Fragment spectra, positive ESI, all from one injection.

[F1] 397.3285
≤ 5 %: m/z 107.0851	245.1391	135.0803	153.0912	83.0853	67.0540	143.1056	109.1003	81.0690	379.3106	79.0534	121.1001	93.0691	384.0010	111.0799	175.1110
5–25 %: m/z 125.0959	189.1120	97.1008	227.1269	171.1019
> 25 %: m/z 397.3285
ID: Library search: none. Formula candidates: C22H46NaO4+, score 0.11. Small ions: 171.1019 C9H15O3+, 153.0912 C9H13O2+, 135.0803 C9H11O+, 125.0959 C8H13O+, 107.0851 C8H11+, 97.1008 C7H13+, 83.0853 C6H11+, 67.0540 C5H7+. Retention time: 21.8 min.

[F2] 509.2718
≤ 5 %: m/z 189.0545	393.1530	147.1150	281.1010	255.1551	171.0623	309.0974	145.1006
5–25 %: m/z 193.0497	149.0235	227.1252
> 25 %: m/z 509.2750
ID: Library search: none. Formula: undetermined. Small ions: 145.1006 C11H13+. Retention time: 12.9 min.

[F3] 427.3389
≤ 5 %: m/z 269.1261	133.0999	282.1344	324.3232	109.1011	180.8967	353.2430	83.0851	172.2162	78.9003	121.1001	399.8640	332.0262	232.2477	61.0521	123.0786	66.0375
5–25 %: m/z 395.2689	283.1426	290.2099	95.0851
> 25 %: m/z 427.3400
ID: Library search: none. Formula: undetermined. Small ions: 109.1011 C8H13+, 95.0851 C7H11+, 83.0851 C6H11+. Retention time: 21.4 min.

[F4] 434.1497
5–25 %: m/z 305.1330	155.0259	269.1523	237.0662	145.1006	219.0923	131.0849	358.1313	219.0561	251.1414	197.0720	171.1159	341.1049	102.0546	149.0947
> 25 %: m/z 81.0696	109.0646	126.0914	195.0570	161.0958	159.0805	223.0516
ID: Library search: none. Formula: undetermined. Small ions: 145.1006 C11H13+, 131.0849 C10H11+, 126.0914 C7H12NO+, 109.0646 C7H9O+, 102.0546 C4H8NO2+, 81.0696 C6H9+. Retention time: 12.1 min.

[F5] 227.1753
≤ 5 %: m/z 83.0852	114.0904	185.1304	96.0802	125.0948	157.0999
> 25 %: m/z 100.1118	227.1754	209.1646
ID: Likely formula C12H22N2O2 ([M+H]+, ion C12H23N2O2+). Retention time: 21.5 min.
Annotated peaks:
  227.1754: C12H23N2O2+ (precursor)
  209.1646: C12H21N2O+ (loss of H2O)
  100.1118: C6H14N+
  83.0852: C6H11+
Structure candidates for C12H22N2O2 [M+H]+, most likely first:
  1,8-diazacyclotetradecane-2,7-dione, O=C1CCCCC(=O)NCCCCCCN1 0.37
  something else 0.63

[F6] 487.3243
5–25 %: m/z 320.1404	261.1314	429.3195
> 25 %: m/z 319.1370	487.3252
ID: Likely formula C24H48O8 ([M+Na]+, ion C24H48NaO8+). Retention time: 19.2 min.

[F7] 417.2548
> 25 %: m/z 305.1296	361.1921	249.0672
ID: Likely formula C25H37O3P ([M+H]+, ion C25H38O3P+). Likely class: Benzene and substituted derivatives. Retention time: 22.1 min.
Annotated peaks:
  361.1921: C21H30O3P+ (loss of C4H8)
  305.1296: C17H22O3P+
  249.0672: C13H14O3P+
Structure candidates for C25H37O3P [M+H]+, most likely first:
  CC(C)(C)c1ccc(OP(C)(=O)Oc2ccc(C(C)(C)C)cc2C(C)(C)C)cc1 (in silico) 0.08
  Cc1ccc(OP(O)Oc2ccc(C(C)(C)C)cc2C(C)(C)C)c(C(C)(C)C)c1 0.05
  Cc1cc(C(C)(C)C)ccc1OP(O)Oc1ccc(C(C)(C)C)cc1C(C)(C)C 0.04
  something else 0.83

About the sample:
Source given for the study: environmental samples
Mass spectrometer: Q Exactive
Preparation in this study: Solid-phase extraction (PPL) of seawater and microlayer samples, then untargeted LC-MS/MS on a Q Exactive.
Setting: seaspray mesocosm
Material: dissolved organic matter
Extract: solid-phase extraction (PPL)
Dataset: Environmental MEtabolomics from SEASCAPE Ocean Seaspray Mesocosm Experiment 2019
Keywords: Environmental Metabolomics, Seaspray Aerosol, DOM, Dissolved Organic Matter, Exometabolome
